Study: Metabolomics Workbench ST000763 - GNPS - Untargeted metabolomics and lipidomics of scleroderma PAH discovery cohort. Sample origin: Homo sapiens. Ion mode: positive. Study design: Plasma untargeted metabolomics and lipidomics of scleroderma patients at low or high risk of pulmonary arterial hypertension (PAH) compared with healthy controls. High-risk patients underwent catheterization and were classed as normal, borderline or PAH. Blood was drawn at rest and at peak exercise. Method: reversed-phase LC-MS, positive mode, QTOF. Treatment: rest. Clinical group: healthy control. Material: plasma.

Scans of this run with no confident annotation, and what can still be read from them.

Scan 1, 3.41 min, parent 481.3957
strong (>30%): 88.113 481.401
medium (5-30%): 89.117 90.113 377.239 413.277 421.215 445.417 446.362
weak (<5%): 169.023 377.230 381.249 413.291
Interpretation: Mass differences fit H2O + NH3 to 446.362, HCl to 445.417. Fragments with one fitting formula: 169.023 C6H5N2O4+, 88.113 C5H14N+.

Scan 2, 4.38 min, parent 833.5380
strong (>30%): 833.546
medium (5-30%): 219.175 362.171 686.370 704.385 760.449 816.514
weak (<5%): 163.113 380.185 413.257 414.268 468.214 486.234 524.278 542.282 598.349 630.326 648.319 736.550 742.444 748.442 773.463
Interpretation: Mass differences fit NH3 to 816.514. Fragments with one fitting formula: 163.113 C11H15O+.

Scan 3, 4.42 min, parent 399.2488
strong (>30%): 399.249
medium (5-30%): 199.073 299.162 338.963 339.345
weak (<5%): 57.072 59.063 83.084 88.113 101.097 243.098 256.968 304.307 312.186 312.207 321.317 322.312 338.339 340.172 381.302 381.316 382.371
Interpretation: Tentative composition C18H40O7P+.

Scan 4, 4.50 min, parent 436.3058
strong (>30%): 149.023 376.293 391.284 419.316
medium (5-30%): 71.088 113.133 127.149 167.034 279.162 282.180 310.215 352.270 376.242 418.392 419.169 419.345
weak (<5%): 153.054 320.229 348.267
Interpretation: Mass differences fit CH3NO to 391.284. Fragments with one fitting formula: 127.149 C9H19+, 113.133 C8H17+.

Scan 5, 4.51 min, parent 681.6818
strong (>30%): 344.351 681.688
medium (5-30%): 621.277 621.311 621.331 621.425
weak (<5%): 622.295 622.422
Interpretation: Candidate ion formulas, none certain: C43H89N2O3+, score 0.09.

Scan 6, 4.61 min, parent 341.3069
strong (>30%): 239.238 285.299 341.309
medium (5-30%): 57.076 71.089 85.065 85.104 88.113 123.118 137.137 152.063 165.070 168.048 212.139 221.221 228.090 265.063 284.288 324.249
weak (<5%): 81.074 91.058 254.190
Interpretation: Fragments with one fitting formula: 88.113 C5H14N+.

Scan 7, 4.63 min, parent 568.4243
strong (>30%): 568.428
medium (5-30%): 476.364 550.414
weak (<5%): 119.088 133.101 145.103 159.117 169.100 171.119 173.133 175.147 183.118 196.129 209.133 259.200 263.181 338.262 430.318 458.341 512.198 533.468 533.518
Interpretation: Mass differences fit H2O to 550.414. Fragments with one fitting formula: 173.133 C13H17+, 159.117 C12H15+, 145.103 C11H13+.

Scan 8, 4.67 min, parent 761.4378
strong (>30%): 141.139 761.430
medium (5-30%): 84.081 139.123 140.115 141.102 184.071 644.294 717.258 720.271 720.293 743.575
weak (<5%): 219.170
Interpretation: Fragments with one fitting formula: 141.139 C8H17N2+, 84.081 C5H10N+.

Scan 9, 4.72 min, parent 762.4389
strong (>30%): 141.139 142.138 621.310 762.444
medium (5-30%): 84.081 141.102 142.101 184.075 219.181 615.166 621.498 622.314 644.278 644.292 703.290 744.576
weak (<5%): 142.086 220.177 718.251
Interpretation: Fragments with one fitting formula: 141.139 C8H17N2+, 84.081 C5H10N+.

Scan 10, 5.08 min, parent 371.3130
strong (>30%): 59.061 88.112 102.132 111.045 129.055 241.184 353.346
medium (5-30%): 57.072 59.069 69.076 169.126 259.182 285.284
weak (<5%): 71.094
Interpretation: The ion is C22H43O4+. This scan alone may not settle the call.

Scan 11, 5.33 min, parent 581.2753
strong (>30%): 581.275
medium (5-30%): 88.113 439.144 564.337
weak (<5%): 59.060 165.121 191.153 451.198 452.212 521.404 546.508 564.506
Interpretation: Fragments with one fitting formula: 88.113 C5H14N+, 59.060 C2H7N2+.

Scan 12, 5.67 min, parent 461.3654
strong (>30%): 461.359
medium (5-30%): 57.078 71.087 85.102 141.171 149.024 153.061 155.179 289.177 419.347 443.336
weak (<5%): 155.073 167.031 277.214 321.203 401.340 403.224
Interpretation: The ion is C29H49O4+. This scan alone may not settle the call.

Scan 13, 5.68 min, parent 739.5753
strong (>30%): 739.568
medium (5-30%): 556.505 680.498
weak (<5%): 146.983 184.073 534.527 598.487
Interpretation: C40H81N2NaO6P+; most likely C40H81N2O6P as [M+Na]+. No structure assigned.
Peak assignments: 680.498 C37H72NNaO6P+ loss of C3H9N; 739.568 C40H81N2NaO6P+ precursor

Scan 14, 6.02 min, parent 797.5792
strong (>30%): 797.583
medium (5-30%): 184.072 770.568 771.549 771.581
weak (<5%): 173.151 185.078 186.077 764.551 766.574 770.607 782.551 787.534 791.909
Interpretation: Tentative composition C44H82N2O8P+.
Peak assignments: 184.072 C5H15NO4P+; 770.568 C43H81NO8P+ loss of HCN; 797.583 C44H82N2O8P+ precursor

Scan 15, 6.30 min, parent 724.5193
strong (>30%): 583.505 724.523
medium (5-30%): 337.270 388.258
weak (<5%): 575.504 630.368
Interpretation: Tentative composition C41H73NO7P+. What was isolated is the M+2 isotope of that ion.

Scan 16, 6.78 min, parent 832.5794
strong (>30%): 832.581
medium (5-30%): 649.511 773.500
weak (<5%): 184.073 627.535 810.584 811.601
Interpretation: Tentative composition C46H84NNaO8P+.

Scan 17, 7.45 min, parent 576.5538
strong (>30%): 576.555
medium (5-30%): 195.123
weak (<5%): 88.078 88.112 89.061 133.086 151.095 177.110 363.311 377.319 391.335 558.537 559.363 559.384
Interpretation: C34H74NO5+; most likely C34H70O5 as [M+NH4]+. No structure assigned.
Chance of each structure for C34H70O5 [M+NH4]+: CCCCCCCCCCCCCCCCCCCCCCCCCCOCCOCCOCCOCCO (in silico) 17%; CCCCCCCCCCCCCOCCOCCOCCOCCOCCCCCCCCCCCCC 7%; other 76%
Peak assignments: 195.123 C8H19O5+; 363.311 C20H43O5+; 576.555 C34H74NO5+ precursor

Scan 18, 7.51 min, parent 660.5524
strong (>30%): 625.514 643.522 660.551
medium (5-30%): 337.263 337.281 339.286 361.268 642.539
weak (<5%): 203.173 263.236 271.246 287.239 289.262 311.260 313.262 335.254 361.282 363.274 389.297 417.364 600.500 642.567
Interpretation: The ion is C39H75NNaO5+. This ion alone may not settle the call.
Peak assignments: 287.239 C20H31O+; 311.260 C19H35O3+; 335.254 C19H36NaO3+; 339.286 C19H40NaO3+; 600.500 C36H67NNaO4+ loss of C3H8O; 642.539 C39H73NNaO4+ loss of H2O; 660.551 C39H75NNaO5+ precursor

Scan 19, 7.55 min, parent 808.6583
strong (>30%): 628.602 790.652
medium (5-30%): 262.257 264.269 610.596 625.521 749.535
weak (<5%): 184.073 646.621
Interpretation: A weak lead: HexCer 42:3;O2, C48H89NO8, [M+H]+.
Peak assignments: 264.269 C18H34N+; 610.596 C42H76NO+ loss of C6H14O7; 628.602 C42H78NO2+ loss of C6H12O6; 790.652 C48H88NO7+ loss of H2O

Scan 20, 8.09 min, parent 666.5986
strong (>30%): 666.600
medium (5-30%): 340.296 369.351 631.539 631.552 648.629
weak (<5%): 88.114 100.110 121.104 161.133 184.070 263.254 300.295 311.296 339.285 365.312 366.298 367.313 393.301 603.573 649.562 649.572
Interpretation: Tentative composition C41H80NO5+. This scan alone may not settle the call.

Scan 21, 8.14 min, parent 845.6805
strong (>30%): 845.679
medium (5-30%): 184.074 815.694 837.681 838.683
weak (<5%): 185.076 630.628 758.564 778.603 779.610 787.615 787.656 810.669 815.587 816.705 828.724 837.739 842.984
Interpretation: Tentative composition C48H95NO8P+. What was isolated is the M+1 isotope of that ion.

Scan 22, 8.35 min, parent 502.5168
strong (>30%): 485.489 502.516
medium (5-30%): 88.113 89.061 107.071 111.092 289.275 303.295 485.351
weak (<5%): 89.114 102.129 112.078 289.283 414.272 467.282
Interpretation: Tentative composition C31H68NO3+.
Peak assignments: 107.071 C4H11O3+; 289.275 C17H37O3+; 485.489 C31H65O3+ loss of NH3; 502.516 C31H68NO3+ precursor
